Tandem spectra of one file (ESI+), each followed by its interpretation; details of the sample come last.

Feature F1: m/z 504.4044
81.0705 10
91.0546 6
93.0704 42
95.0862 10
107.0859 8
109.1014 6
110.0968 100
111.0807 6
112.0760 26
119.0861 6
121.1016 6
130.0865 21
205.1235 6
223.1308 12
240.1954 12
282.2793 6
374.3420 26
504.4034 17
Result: Tentative formulas, best first: C31H54NO4+ 0.84. If C31H54NO4+: assigned ions: 374.3420 C25H44NO+, 282.2793 C18H36NO+, 205.1235 C13H17O2+, 130.0865 C6H12NO2+, 121.1016 C9H13+, 119.0861 C9H11+, 112.0760 C6H10NO+, 111.0807 C7H11O+, 110.0968 C7H12N+, 109.1014 C8H13+, 107.0859 C8H11+, 95.0862 C7H11+, 93.0704 C7H9+, 91.0546 C7H7+, 81.0705 C6H9+. Retention time: 11.6 min.

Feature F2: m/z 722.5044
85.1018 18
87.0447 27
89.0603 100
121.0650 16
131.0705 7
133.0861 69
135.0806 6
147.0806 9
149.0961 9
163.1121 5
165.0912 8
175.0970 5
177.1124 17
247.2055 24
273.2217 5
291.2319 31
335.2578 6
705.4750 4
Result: [M+NH4]+ of C37H68O12; a weak lead is CCCCCCCCCc1ccc(OCCOCCOCCOCCOCCOCCOCCOCCOCCOCCOCCO)cc1 or something close to it. Retention time: 10.6 min.
Ranked candidates for C37H68O12 [M+NH4]+: CCCCCCCCCc1ccc(OCCOCCOCCOCCOCCOCCOCCOCCOCCOCCOCCO)cc1 (0.37); CCCCCCC(C)(C)c1ccc(OCCOCCOCCOCCOCCOCCOCCOCCOCCOCCOCCO)cc1 (0.11); CCC(C)CCC(CC)c1ccc(OCCOCCOCCOCCOCCOCCOCCOCCOCCOCCOCCO)cc1 (0.06); other (0.46)
Annotated peaks: 85.1018: C6H13+; 87.0447: C4H7O2+; 89.0603: C4H9O2+; 121.0650: C8H9O+; 131.0705: C6H11O3+; 133.0861: C6H13O3+; 135.0806: C9H11O+; 147.0806: C10H11O+; 149.0961: C10H13O+; 163.1121: C11H15O+; 165.0912: C10H13O2+; 175.0970: C8H15O4+; 177.1124: C8H17O4+; 247.2055: C17H27O+; 273.2217: C19H29O+; 291.2319: C19H31O2+

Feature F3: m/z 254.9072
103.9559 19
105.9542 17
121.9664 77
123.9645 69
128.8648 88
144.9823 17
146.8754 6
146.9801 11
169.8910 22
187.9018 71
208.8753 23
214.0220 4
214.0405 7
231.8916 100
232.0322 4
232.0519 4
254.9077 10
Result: Reads as inorganic or metal-containing ion. Retention time: 12.6 min.

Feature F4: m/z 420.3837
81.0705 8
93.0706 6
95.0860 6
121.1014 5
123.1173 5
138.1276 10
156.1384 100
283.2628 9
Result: Tentative composition C27H50NO2+. Retention time: 11.7 min.
Annotated peaks: 81.0705: C6H9+; 93.0706: C7H9+; 95.0860: C7H11+; 121.1014: C9H13+; 123.1173: C9H15+; 138.1276: C9H16N+; 156.1384: C9H18NO+

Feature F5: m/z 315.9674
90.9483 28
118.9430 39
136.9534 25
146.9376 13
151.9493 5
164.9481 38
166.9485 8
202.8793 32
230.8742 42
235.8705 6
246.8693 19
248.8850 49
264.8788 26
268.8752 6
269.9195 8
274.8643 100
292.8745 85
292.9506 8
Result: Reads as inorganic or metal-containing ion. Retention time: 13.1 min.

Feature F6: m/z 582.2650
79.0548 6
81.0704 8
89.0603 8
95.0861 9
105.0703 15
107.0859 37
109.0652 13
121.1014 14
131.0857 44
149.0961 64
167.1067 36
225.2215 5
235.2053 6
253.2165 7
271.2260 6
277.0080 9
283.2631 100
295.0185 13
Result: Tentative formulas, best first: C27H40N3O11+ 0.28. By mass alone: 149.0961 C10H13O+, 131.0857 C10H11+, 121.1014 C9H13+, 109.0652 C7H9O+, 107.0859 C8H11+, 105.0703 C8H9+, 95.0861 C7H11+, 89.0603 C4H9O2+, 81.0704 C6H9+, 79.0548 C6H7+. Retention time: 11.3 min.

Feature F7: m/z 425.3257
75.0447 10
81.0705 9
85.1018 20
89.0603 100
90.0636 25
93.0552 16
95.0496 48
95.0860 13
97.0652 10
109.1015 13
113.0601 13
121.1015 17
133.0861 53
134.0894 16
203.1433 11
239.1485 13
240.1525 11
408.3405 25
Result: Tentative composition C25H45O5+. Retention time: 11.0 min.
Annotated peaks: 75.0447: C3H7O2+; 81.0705: C6H9+; 85.1018: C6H13+; 93.0552: C3H9O3+; 95.0496: C6H7O+; 95.0860: C7H11+; 97.0652: C6H9O+; 109.1015: C8H13+; 113.0601: C6H9O2+; 121.1015: C9H13+; 203.1433: C14H19O+

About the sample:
Source given for the study: environmental samples
Acquired on: Q Exactive
Preparation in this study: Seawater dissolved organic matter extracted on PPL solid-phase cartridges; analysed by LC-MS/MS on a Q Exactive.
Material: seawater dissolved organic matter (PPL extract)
Setting: coastal survey (MBHUI)
Extract: PPL solid phase extraction
Dataset: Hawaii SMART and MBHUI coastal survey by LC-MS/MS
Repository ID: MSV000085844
